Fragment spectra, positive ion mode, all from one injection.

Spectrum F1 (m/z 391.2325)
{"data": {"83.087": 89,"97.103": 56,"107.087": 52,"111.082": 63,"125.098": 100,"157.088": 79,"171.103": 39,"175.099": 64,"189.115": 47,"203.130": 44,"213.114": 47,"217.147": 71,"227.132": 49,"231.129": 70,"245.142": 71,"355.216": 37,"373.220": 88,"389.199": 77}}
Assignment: Best ion formula, uncertain: C19H35O8+. This scan alone may not settle the call. Elutes at 265 s.

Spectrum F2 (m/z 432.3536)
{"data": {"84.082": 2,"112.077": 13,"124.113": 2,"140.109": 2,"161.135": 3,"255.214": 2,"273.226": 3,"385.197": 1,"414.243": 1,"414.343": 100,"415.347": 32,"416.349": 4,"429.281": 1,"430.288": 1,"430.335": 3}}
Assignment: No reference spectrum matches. Candidate ion formulas, none certain: C24H50NO3S+ 0.26. Precursor loses H2O to 414.343. Elutes at 266 s.

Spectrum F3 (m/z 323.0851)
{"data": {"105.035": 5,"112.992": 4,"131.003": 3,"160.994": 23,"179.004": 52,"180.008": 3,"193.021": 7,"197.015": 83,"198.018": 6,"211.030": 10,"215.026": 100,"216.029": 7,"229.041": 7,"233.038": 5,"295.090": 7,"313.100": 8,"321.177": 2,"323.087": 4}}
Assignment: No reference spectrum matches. Candidate ion formulas, none certain: C12H16N2NaO7+ 0.13. Elutes at 271 s.

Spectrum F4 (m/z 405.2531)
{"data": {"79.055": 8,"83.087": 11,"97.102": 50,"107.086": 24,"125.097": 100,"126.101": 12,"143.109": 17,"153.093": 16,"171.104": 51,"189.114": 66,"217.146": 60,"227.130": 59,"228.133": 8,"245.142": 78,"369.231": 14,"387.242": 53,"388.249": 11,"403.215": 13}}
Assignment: Best ion formula, uncertain: C20H37O8+. Elutes at 281 s.
Fragment ions: 79.055 C6H7+; 83.087 C6H11+; 97.102 C7H13+; 107.086 C8H11+; 125.097 C8H13O+; 189.114 C9H17O4+; 369.231 C20H33O6+ (2 H2O lost); 387.242 C20H35O7+ (H2O lost)

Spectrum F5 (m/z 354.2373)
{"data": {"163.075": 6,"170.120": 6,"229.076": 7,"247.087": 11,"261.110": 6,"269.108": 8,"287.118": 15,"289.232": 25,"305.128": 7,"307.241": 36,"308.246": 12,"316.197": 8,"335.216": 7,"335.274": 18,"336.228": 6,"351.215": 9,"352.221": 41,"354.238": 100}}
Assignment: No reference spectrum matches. Formula: undetermined. Precursor loses H2O to 336.228. Elutes at 281 s.

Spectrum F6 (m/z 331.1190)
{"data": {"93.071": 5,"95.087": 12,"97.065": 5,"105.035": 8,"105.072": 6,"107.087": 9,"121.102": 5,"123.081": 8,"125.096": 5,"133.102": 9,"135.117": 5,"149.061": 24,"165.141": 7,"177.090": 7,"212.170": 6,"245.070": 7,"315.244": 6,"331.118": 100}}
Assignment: Best ion formula, uncertain: C18H19O6+. This scan alone may not settle the call. Elutes at 285 s.

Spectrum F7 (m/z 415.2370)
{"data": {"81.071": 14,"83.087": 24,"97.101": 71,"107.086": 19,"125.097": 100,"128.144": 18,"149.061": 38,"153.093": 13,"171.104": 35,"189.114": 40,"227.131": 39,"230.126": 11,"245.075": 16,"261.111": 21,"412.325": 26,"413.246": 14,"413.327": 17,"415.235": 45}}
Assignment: Best ion formula, uncertain: C21H35O8+. This scan alone may not settle the call. Elutes at 287 s.
Fragment ions: 81.071 C6H9+; 83.087 C6H11+; 97.101 C7H13+; 107.086 C8H11+; 125.097 C8H13O+; 149.061 C9H9O2+; 153.093 C9H13O2+; 189.114 C9H17O4+; 415.235 C21H35O8+ (precursor)

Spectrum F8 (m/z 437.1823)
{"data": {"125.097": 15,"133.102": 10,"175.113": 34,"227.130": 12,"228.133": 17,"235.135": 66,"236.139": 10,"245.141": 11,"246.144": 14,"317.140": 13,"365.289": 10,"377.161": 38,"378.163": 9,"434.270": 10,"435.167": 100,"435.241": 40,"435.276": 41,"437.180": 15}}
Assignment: Best ion formula, uncertain: C20H30NaO9+. This scan alone may not settle the call. Elutes at 287 s.

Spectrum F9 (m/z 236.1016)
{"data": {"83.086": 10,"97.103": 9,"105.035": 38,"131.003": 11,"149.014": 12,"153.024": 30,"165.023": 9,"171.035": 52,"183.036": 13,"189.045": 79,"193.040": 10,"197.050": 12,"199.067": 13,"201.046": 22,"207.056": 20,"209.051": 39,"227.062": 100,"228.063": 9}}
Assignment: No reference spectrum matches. Formula: undetermined. By mass alone: 83.086 C6H11+. Elutes at 288 s.

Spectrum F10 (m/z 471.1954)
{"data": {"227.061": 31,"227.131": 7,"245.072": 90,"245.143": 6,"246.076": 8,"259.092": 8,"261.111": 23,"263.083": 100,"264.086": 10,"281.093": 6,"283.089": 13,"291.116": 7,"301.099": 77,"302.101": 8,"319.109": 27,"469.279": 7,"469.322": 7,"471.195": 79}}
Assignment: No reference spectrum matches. Candidate ion formulas, none certain: C25H31N2O5S+ 0.24. Elutes at 288 s.

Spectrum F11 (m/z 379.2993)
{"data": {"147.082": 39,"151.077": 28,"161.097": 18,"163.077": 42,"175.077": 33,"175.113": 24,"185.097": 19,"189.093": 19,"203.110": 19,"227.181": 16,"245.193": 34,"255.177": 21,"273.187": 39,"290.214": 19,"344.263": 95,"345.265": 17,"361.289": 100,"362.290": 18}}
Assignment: Best ion formula, uncertain: C22H39N2O3+. This scan alone may not settle the call. Elutes at 289 s.

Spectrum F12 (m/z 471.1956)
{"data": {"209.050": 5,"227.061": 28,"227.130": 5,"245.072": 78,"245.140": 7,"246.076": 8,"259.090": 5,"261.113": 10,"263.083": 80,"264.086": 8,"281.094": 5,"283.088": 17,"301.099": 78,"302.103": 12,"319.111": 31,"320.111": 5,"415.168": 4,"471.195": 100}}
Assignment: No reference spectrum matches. Candidate ion formulas, none certain: C25H31N2O5S+ 0.29. Elutes at 289 s.

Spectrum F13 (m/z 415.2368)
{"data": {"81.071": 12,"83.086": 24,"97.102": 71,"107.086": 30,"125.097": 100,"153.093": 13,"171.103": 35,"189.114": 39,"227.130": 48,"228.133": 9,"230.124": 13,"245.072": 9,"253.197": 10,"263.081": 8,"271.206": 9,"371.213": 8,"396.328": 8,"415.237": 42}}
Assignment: Best ion formula, uncertain: C21H35O8+. Elutes at 292 s.
Fragment ions: 81.071 C6H9+; 83.086 C6H11+; 97.102 C7H13+; 107.086 C8H11+; 125.097 C8H13O+; 153.093 C9H13O2+; 171.103 C9H15O3+; 189.114 C9H17O4+; 227.130 C12H19O4+ (C9H16O4 lost); 253.197 C19H25+ (C2H10O8 lost); 271.206 C19H27O+ (C2H8O7 lost); 415.237 C21H35O8+ (precursor)

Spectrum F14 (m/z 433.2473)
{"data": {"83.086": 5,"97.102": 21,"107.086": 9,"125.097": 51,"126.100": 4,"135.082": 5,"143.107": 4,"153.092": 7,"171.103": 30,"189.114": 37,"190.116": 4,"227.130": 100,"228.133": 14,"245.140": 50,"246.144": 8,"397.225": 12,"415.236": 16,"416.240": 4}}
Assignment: Likely magnesium adduct ion: MgC18H39N3O5S+. Elutes at 292 s.

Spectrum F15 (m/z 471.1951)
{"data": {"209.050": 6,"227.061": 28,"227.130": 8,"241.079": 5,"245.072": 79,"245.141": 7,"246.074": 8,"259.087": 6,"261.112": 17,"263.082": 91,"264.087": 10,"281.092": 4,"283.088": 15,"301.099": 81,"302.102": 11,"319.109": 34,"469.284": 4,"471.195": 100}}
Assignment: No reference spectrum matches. Candidate ion formulas, none certain: C25H31N2O5S+ 0.21; C28H27N2O5+ 0.09. Elutes at 292 s.

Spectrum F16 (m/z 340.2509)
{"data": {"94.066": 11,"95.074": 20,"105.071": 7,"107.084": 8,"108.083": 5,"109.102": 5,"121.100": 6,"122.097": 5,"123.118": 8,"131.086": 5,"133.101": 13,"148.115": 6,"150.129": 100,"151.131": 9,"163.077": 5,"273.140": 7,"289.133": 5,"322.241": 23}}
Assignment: Ion C19H34NO4+, likely [M+H]+ of C19H33NO4; structure open. Elutes at 295 s.
Fragment ions: 94.066 C6H8N+; 105.071 C8H9+; 107.084 C8H11+; 108.083 C7H10N+; 109.102 C8H13+; 121.100 C9H13+; 122.097 C8H12N+; 123.118 C9H15+; 131.086 C10H11+; 133.101 C10H13+; 150.129 C10H16N+ (C9H18O4 lost); 322.241 C19H32NO3+ (H2O lost)

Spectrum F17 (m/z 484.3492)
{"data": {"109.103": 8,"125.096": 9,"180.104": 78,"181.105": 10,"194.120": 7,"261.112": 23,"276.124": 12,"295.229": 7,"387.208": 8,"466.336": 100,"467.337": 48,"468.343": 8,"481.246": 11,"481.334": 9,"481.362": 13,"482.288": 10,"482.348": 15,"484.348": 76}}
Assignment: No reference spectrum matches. Candidate ion formulas, none certain: C27H50NO4S+ 0.19. Precursor loses H2O to 466.336. By mass alone: 109.103 C8H13+. Elutes at 299 s.

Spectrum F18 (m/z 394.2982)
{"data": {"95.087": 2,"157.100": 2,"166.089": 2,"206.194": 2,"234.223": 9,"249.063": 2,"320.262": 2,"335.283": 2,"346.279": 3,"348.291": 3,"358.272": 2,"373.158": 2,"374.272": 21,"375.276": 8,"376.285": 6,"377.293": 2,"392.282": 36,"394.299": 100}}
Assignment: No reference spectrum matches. Candidate ion formulas, none certain: C23H40NO4+ 0.86. Top candidate: [M+H]+ of C23H39NO4. Assuming C23H40NO4+: peaks explained: 376.285 C23H38NO3+, 358.272 C23H36NO2+, 348.291 C22H38NO2+, 320.262 C20H34NO2+, 234.223 C16H28N+, 157.100 C12H13+, 95.087 C7H11+. Precursor loses H2O to 376.285. Elutes at 299 s.

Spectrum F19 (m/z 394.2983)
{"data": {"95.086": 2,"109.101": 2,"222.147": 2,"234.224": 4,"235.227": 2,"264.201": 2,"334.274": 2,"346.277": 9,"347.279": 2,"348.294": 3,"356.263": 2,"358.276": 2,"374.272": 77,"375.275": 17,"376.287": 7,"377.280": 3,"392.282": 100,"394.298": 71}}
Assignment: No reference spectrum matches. Candidate ion formulas, none certain: C23H40NO4+ 0.84. Top candidate: [M+H]+ of C23H39NO4. Assuming C23H40NO4+: assigned ions: 376.287 C23H38NO3+, 346.277 C22H36NO2+. Elutes at 300 s.

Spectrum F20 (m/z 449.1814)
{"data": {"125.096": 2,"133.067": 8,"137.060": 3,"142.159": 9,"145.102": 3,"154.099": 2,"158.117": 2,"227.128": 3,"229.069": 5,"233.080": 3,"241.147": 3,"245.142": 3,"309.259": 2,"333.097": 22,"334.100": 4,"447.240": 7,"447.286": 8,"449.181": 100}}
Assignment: Best ion formula, uncertain: C24H25N4O5+. This ion alone may not settle the call. Elutes at 303 s.
Fragment ions: 125.096 C8H13O+; 133.067 C9H9O+; 137.060 C8H9O2+; 145.102 C11H13+; 158.117 C8H16NO2+; 245.142 C13H17N4O+; 333.097 C18H13N4O3+ (C6H12O2 lost); 449.181 C24H25N4O5+ (precursor)

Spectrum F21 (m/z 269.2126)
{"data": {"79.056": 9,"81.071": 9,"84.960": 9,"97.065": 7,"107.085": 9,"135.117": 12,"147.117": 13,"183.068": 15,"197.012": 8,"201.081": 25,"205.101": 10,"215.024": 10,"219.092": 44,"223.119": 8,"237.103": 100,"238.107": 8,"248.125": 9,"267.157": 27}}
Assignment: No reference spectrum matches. Formula: undetermined. By mass alone: 135.117 C10H15+, 81.071 C6H9+, 79.056 C6H7+. Elutes at 307 s.

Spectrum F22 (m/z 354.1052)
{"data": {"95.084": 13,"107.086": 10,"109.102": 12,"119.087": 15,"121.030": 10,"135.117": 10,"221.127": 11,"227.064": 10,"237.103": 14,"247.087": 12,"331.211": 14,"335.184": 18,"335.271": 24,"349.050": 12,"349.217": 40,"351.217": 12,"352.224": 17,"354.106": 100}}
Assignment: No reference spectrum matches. Formula: undetermined. By mass alone: 109.102 C8H13+. Elutes at 308 s.

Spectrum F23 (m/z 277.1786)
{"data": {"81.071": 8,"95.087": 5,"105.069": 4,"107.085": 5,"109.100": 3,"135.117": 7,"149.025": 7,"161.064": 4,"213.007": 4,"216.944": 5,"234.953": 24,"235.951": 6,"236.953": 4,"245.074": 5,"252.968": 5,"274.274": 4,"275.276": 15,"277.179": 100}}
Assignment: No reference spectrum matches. Formula: undetermined. By mass alone: 95.087 C7H11+, 81.071 C6H9+. Elutes at 313 s.

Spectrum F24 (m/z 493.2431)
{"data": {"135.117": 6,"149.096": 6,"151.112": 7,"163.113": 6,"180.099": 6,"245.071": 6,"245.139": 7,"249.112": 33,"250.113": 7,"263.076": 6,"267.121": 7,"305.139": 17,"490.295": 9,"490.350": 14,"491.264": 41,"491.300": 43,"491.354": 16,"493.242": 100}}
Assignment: Best ion formula, uncertain: C24H38NaO9+. This ion alone may not settle the call. Elutes at 314 s.

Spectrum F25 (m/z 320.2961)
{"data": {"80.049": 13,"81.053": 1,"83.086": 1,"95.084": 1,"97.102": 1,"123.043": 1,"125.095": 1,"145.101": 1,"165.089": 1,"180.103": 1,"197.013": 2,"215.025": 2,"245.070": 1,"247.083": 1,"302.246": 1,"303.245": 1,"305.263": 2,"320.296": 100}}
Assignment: Ion C21H38NO+, likely [M]+ of C21H38NO; structure open. Likely class: Pyridines and derivatives. This scan alone may not settle the call. Elutes at 317 s.
Fragment ions: 80.049 C5H6N+; 83.086 C6H11+; 95.084 C7H11+; 97.102 C7H13+; 125.095 C8H13O+ (C13H25N lost); 145.101 C11H13+ (C10H25NO lost); 320.296 C21H38NO+ (precursor)
Ranked candidates for C21H38NO [M]+: 16-pyridin-1-ium-1-ylhexadecan-1-ol, OCCCCCCCCCCCCCCCC[n+]1ccccc1, p=15%; not listed, p=85%

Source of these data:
Organism or sample type: Homo sapiens
MS platform: impact
Sample: clinical group: healthy; extract: methanol-water (1:1); method: C18 reverse phase, positive ESI, Bruker Maxis Impact; material: feces
Dataset: SEED Grants - - Fecal
